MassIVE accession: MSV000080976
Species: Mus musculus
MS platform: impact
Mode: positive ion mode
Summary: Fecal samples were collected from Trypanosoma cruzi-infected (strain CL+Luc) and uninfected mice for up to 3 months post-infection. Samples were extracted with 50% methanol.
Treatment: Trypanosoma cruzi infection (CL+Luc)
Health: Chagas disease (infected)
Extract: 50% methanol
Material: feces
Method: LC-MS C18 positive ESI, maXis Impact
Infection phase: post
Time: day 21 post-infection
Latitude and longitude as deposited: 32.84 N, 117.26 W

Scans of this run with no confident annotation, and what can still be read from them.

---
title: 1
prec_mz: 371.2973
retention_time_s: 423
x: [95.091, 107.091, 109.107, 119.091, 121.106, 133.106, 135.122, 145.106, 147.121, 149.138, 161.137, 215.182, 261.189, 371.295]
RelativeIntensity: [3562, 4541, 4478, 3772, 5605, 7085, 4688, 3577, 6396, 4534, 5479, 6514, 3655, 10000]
Tentative composition C25H39O2+. A better scan would help confirm this. Much of the strong signal is not assigned to this ion.

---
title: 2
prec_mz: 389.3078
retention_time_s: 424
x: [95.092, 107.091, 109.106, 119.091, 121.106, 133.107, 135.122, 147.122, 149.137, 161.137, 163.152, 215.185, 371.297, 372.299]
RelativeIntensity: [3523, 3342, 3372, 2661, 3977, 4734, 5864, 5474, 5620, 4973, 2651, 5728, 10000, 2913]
Composition C25H41O3+; not identified further. A better scan would help confirm this. Much of the strong signal is not assigned to this ion.

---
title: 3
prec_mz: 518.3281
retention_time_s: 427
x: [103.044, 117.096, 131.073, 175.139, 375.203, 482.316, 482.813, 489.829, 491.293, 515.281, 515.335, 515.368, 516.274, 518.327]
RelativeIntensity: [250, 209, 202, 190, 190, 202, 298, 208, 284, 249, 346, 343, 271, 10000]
Tentative composition C26H49NO7P+. A better scan would help confirm this.

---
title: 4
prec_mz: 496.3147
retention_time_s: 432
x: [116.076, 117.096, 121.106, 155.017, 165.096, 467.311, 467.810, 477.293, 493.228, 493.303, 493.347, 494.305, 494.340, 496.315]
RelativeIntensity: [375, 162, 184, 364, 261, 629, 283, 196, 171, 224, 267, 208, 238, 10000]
Tentative composition C24H48O8P+. What was isolated is the M+1 isotope of that ion.

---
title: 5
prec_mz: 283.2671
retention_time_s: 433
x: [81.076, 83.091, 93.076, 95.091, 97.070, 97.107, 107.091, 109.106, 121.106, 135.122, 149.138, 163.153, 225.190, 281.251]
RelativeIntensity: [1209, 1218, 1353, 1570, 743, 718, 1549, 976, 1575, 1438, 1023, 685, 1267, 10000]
Tentative composition C18H35O2+. Much of the strong signal is not assigned to this ion.

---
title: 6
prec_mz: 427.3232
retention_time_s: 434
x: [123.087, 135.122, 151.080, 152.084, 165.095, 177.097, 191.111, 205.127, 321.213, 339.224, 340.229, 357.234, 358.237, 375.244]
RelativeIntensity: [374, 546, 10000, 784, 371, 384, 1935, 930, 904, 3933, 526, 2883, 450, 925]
Likely formula C28H42O3 ([M+H]+, ion C28H43O3+). Much of the strong signal is not assigned to this ion.

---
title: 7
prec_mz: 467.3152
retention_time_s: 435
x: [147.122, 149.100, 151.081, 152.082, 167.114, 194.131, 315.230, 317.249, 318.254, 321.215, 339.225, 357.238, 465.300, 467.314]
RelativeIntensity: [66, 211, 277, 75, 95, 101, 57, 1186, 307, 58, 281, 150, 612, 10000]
Tentative composition C28H44NaO4+. A better scan would help confirm this.

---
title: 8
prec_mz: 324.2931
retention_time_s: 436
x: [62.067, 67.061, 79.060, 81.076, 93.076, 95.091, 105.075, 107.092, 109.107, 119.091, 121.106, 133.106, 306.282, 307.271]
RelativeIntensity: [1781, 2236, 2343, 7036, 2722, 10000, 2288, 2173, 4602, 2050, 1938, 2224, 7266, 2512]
Composition C20H38NO2+; not identified further. A better scan would help confirm this. Much of the strong signal is not assigned to this ion.

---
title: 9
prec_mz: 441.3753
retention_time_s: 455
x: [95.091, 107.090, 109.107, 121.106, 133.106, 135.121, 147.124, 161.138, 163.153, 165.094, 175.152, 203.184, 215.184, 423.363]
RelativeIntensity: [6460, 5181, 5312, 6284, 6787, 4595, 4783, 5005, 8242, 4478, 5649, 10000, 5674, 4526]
Composition C30H49O2+; not identified further. A better scan would help confirm this. Much of the strong signal is not assigned to this ion.

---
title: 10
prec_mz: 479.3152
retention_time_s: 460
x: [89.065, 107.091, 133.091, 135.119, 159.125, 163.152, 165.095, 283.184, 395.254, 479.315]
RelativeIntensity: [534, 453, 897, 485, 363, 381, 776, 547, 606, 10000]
Tentative composition C29H44NaO4+. A better scan would help confirm this.

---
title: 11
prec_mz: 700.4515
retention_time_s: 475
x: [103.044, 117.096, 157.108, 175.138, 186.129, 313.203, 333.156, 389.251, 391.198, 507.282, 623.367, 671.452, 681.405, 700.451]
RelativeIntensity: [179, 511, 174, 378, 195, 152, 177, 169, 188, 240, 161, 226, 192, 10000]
Unknown.

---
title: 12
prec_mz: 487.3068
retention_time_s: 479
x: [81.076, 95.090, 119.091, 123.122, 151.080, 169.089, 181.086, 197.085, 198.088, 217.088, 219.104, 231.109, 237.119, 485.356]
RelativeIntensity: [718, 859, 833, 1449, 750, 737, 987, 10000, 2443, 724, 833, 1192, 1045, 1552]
Tentative composition C29H43O6+. A better scan would help confirm this. Much of the strong signal is not assigned to this ion.

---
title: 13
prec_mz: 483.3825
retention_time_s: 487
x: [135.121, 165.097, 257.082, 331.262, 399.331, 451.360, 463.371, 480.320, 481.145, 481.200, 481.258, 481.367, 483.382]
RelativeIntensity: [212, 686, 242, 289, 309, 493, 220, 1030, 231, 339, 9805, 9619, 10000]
Tentative composition C30H52NaO3+. A better scan would help confirm this.

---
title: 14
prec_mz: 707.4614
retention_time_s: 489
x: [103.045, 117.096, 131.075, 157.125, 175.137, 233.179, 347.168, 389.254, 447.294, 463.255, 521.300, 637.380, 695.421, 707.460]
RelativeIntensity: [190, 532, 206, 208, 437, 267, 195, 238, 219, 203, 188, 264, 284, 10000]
Tentative composition C34H68NaO13+. A better scan would help confirm this.

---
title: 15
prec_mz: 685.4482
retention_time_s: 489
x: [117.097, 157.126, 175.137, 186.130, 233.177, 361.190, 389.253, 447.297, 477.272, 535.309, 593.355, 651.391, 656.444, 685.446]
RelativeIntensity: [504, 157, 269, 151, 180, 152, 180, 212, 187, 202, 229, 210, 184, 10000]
No annotation.
